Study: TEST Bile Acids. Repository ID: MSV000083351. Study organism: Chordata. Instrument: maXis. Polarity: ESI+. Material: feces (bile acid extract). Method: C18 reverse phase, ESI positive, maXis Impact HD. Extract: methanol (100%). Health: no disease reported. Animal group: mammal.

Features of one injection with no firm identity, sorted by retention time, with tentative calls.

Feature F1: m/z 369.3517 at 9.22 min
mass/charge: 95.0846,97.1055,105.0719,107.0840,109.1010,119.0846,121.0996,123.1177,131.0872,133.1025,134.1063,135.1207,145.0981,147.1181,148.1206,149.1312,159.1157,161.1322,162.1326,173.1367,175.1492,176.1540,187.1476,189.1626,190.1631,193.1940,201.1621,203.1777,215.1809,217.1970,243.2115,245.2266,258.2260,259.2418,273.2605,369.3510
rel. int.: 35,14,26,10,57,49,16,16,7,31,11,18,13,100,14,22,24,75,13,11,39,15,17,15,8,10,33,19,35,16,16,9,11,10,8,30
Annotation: Composition C27H45+; not identified further. This scan alone may not settle the call.

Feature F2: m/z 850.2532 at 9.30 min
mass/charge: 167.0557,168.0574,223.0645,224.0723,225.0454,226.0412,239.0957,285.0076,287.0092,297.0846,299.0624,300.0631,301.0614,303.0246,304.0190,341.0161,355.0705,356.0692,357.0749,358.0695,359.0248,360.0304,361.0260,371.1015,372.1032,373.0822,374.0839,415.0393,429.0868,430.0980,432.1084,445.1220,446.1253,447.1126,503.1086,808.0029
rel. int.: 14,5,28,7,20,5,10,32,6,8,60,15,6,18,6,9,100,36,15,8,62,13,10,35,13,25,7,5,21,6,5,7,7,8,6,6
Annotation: Reads as siloxane background ion.

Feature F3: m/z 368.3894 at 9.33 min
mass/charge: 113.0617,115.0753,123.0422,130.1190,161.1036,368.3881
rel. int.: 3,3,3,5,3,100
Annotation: Ion formula probably C24H50NO+. This scan alone may not settle the call.

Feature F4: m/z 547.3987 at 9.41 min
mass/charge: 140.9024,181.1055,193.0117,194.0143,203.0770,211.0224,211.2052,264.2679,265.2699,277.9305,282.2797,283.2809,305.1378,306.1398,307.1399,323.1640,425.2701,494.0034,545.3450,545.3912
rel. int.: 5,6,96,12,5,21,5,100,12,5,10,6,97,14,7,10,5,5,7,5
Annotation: Ion C33H55O6+, likely [M+H]+ of C33H54O6; structure open.

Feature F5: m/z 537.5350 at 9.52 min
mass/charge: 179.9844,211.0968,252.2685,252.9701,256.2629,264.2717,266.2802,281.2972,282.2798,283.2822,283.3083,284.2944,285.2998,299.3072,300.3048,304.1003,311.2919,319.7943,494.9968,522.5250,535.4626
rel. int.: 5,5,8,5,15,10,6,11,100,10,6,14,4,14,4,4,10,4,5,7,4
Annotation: Ion C34H69N2O2+, likely [M+H]+ of C34H68N2O2; structure open. This scan alone may not settle the call.
Possible structures for C34H68N2O2 [M+H]+ (probability): N-[2-(hexadecanoylamino)ethyl]hexadecanamide, CCCCCCCCCCCCCCCC(=O)NCCNC(=O)CCCCCCCCCCCCCCC, p=0.28; 2-hexyl-N-[2-(2-hexyldecanoylamino)ethyl]decanamide, CCCCCCCCC(CCCCCC)C(=O)NCCNC(=O)C(CCCCCC)CCCCCCCC, p=0.04; not listed, p=0.68
Annotated peaks: 252.2685: C17H34N+; 256.2629: C16H34NO+; 282.2798: C18H36NO+; 284.2944: C18H38NO+

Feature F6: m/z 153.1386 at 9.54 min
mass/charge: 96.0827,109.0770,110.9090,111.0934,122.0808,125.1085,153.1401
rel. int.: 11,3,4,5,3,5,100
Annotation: Composition C9H17N2+; not identified further. This scan alone may not settle the call.

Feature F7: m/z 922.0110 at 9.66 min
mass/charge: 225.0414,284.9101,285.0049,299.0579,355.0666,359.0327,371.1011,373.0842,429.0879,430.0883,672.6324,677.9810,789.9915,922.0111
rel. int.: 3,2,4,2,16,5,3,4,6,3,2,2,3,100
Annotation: Reads as siloxane background ion. This scan alone may not settle the call.

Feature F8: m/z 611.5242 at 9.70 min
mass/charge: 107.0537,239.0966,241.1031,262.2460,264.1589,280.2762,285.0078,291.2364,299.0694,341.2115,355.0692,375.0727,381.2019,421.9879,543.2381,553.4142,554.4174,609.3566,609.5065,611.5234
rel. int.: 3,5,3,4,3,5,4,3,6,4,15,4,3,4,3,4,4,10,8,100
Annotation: Reads as siloxane background ion. This scan alone may not settle the call.

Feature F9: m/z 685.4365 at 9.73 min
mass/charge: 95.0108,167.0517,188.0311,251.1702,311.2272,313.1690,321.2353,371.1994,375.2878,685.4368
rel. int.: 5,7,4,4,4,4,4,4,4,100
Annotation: Ion formula probably C42H63NaO4P+. Another ion of the same compound would help confirm this.

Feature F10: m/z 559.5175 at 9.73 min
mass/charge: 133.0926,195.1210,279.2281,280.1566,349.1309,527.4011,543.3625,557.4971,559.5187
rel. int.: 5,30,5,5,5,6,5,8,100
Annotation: Composition C34H68N2NaO2+; not identified further. Another ion of the same compound would help confirm this.

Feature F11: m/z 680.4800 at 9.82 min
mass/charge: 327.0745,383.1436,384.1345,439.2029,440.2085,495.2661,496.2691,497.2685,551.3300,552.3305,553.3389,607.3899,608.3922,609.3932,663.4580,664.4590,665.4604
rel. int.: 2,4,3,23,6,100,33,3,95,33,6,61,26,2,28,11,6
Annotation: [M+NH4]+ of C42H63O4P, probably Tris(2,4-di-tert-butylphenyl)phosphate, CC(C)(C)c1ccc(OP(=O)(Oc2ccc(C(C)(C)C)cc2C(C)(C)C)Oc2ccc(C(C)(C)C)cc2C(C)(C)C)c(C(C)(C)C)c1. Class: Organic phosphoric acids and derivatives.
Possible structures for C42H63O4P [M+NH4]+ (probability): Tris(2,4-di-tert-butylphenyl)phosphate, CC(C)(C)c1ccc(OP(=O)(Oc2ccc(C(C)(C)C)cc2C(C)(C)C)Oc2ccc(C(C)(C)C)cc2C(C)(C)C)c(C(C)(C)C)c1, p=0.80; not listed, p=0.20
Annotated peaks: 439.2029: C26H32O4P+; 495.2661: C30H40O4P+; 551.3300: C34H48O4P+; 607.3899: C38H56O4P+

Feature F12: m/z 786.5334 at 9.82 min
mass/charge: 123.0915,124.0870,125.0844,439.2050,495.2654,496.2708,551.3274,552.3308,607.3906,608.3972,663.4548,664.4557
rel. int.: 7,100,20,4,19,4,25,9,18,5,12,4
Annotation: Low-mass fragments fit 124.0870 C6H10N3+, 123.0915 C7H11N2+.

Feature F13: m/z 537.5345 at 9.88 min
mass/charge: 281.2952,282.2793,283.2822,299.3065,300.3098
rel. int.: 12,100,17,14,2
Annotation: [M+H]+ of C34H68N2O2; a weak lead is N-[2-(hexadecanoylamino)ethyl]hexadecanamide, CCCCCCCCCCCCCCCC(=O)NCCNC(=O)CCCCCCCCCCCCCCC or something close to it. Class: Fatty Acyls.
Possible structures for C34H68N2O2 [M+H]+ (probability): N-[2-(hexadecanoylamino)ethyl]hexadecanamide, CCCCCCCCCCCCCCCC(=O)NCCNC(=O)CCCCCCCCCCCCCCC, p=0.55; not listed, p=0.45
Annotated peaks: 281.2952: C18H37N2+; 282.2793: C18H36NO+; 299.3065: C18H39N2O+

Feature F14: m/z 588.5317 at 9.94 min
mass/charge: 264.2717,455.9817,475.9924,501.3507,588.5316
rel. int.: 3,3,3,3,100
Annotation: Composition C36H71NNaO3+; not identified further. Another ion of the same compound would help confirm this.

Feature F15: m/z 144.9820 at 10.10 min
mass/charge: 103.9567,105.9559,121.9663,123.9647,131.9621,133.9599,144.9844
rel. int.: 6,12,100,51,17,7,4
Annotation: Reads as inorganic or metal-containing ion.

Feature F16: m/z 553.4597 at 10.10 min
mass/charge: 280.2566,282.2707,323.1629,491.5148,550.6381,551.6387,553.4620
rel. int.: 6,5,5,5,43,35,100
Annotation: Ion formula probably C35H62NaO3+. Another ion of the same compound would help confirm this.
